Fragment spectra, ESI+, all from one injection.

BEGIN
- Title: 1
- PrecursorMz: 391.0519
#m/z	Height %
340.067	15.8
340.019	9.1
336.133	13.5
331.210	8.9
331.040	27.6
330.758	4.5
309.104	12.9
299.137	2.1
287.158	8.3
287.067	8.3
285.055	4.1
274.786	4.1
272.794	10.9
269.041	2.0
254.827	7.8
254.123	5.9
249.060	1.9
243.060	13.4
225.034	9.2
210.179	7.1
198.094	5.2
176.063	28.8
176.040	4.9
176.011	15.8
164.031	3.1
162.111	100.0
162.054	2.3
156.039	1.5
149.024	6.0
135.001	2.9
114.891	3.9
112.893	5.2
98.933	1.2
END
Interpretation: Tentative formulas, best first: C13H16N2O10P+ (55% of fragment height). Elutes at 0.4 min.

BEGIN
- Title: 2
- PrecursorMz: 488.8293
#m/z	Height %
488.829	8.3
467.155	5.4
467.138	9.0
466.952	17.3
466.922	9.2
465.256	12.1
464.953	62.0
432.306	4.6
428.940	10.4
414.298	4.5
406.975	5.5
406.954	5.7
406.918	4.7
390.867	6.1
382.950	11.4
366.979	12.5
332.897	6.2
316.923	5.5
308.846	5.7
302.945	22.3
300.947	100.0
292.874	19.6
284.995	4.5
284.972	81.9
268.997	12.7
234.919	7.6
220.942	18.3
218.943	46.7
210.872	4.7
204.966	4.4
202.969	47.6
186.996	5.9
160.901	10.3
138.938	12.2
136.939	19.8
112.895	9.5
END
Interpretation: Likely inorganic or metal-containing ion. Elutes at 0.4 min.

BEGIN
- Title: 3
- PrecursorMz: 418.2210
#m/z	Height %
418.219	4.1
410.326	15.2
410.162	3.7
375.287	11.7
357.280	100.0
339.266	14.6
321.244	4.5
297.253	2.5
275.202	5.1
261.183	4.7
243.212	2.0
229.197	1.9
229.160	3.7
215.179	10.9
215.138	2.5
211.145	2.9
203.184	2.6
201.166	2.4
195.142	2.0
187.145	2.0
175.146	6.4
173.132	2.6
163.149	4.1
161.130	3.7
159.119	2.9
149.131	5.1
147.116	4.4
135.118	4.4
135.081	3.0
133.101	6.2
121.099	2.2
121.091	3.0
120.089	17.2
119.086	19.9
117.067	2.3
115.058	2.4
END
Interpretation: Small ions: 133.101 C10H13+, 119.086 C9H11+. Elutes at 0.6 min.

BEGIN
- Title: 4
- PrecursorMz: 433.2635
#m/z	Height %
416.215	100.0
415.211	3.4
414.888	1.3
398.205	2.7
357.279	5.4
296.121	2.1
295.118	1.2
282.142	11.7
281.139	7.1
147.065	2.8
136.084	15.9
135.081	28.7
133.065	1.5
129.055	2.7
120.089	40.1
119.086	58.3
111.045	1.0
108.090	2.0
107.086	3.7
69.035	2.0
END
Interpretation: Small ions: 135.081 C9H11O+, 119.086 C9H11+. Elutes at 0.6 min.

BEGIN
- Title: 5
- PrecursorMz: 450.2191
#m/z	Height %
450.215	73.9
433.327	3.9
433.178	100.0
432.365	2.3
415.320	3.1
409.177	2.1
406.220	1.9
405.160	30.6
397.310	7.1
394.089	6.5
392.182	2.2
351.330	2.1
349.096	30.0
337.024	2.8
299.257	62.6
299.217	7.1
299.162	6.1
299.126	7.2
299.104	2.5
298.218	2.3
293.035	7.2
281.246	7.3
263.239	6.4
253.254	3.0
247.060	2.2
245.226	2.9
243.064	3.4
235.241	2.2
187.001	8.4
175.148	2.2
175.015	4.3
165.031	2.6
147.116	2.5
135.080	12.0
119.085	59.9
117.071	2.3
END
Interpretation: Precursor loses C2H7N to 405.160. Small ions: 119.085 C9H11+. Elutes at 1.0 min.

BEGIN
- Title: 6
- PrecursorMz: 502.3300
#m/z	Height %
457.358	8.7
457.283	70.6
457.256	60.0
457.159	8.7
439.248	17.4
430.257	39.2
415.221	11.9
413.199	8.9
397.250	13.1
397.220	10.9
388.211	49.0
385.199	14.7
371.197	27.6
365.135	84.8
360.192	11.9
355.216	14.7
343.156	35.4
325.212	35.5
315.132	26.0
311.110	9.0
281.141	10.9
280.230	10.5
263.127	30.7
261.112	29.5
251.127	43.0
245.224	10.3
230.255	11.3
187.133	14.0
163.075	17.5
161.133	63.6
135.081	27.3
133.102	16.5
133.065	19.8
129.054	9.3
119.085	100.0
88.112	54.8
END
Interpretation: Small ions: 161.133 C12H17+, 133.102 C10H13+, 119.085 C9H11+, 88.112 C5H14N+. Elutes at 1.1 min.

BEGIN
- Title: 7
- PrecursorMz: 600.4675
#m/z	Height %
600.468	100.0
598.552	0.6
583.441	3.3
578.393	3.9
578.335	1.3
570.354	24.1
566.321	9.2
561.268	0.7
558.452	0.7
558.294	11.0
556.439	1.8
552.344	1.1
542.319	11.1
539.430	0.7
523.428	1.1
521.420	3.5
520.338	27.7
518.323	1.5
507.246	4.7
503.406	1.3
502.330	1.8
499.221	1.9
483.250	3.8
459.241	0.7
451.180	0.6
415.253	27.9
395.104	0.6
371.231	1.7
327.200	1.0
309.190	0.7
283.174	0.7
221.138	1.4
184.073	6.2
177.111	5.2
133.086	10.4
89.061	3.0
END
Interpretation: [M+NH4]+ of C30H62O10; a weak lead is Polidocanol, CCCCCCCCCCCCOCCOCCOCCOCCOCCOCCOCCOCCOCCO or something close to it. Elutes at 1.5 min.

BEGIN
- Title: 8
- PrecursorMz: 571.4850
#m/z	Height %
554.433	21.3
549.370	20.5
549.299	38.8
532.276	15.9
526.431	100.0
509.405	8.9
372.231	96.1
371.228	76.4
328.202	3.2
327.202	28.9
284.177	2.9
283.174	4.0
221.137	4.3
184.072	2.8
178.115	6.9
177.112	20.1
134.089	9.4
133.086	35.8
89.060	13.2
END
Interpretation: Precursor loses C2H7N to 526.431. Small ions: 89.060 C4H9O2+. Elutes at 2.0 min.

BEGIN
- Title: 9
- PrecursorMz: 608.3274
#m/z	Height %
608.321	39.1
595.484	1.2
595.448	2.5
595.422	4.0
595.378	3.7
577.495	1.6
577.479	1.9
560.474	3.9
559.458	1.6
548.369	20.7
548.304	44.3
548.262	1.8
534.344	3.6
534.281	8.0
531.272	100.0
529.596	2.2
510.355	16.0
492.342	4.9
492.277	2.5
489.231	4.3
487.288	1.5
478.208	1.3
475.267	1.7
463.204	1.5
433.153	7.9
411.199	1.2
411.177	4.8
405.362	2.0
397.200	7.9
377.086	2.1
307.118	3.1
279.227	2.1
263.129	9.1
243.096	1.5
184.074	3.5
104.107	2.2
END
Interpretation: Precursor loses C2H4O2 to 548.304, H3PO4 to 510.355. Elutes at 2.1 min.

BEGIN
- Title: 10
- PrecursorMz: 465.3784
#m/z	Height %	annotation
421.331	7.1
394.350	35.4
377.325	73.5	C21H45O5+ loss of C4H8O2
333.253	2.6
239.148	6.0	C10H23O6+
195.122	100.0	C8H19O5+
177.126	1.4
177.111	5.2
151.096	1.8
133.088	5.3
88.117	1.0
END
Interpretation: Ion formula probably C25H53O7+. Elutes at 2.2 min.
Possible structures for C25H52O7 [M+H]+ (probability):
22% CCCCCCCCCCCCCOCCOCCOCCOCCOCCOCCO
7% CCCCCCCCC(CCCC)OCCOCCOCCOCCOCCOCCO
6% CCCCCCCC(CCCCC)OCCOCCOCCOCCOCCOCCO
5% CCCCCCC(CCCCC)COCCOCCOCCOCCOCCOCCO
4% CCCCCCCCCCCCCCOCC(O)COCCOCCOCCOCCO
56% other

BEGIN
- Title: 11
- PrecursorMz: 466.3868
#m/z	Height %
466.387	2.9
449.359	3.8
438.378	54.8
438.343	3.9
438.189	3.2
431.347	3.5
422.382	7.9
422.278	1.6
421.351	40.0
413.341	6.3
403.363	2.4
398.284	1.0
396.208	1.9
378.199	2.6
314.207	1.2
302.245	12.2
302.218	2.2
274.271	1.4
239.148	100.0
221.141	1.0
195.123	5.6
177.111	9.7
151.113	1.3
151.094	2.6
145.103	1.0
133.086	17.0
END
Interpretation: Ion formula probably C28H52NO4+. This spectrum alone may not be enough to confirm it. Some main peaks are unassigned, so the spectrum may be mixed. Elutes at 2.3 min.

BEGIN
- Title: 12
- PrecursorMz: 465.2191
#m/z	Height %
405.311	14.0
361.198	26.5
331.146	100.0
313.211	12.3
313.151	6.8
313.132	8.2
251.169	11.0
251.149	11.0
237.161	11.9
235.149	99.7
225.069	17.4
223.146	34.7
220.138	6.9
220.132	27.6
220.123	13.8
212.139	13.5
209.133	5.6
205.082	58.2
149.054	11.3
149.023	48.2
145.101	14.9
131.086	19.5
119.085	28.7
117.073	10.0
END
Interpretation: Small ions: 145.101 C11H13+, 131.086 C10H11+. Elutes at 2.4 min.

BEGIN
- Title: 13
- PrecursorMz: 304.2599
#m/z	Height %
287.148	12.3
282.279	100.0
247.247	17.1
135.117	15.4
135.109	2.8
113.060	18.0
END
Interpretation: Composition C18H35NNaO+; not identified further. This ion alone may not settle the call. Some main peaks are unassigned, so the spectrum may be mixed. Elutes at 2.9 min.

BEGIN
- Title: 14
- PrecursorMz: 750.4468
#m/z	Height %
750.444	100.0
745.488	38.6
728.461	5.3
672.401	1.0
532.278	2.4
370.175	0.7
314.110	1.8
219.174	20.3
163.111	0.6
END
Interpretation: Ion formula probably C44H61N3NaO6+. Elutes at 4.3 min.

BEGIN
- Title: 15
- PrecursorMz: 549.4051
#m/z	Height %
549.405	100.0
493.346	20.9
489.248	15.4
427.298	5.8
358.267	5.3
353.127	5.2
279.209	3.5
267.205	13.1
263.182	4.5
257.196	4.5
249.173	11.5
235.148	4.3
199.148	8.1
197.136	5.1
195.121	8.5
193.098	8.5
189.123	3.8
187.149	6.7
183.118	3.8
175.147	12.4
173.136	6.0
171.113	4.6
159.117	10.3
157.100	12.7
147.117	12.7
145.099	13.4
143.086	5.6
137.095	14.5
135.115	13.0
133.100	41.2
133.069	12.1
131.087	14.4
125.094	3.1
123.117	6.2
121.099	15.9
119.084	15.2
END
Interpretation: Precursor loses C4H8 to 493.346. Small ions: 159.117 C12H15+, 147.117 C11H15+, 143.086 C11H11+, 123.117 C9H15+. Elutes at 4.6 min.

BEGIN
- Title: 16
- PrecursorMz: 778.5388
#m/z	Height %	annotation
778.532	38.7	C44H77NO8P+ (precursor)
725.555	31.0
725.417	1.5
698.518	1.2
697.520	100.0
638.448	36.8
514.457	26.5
474.464	1.0
184.073	24.0	C5H15NO4P+
END
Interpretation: Likely formula C44H76NO8P ([M+H]+, ion C44H77NO8P+). Elutes at 5.2 min.

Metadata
Organism or sample type: Homo sapiens
Material: plasma
Data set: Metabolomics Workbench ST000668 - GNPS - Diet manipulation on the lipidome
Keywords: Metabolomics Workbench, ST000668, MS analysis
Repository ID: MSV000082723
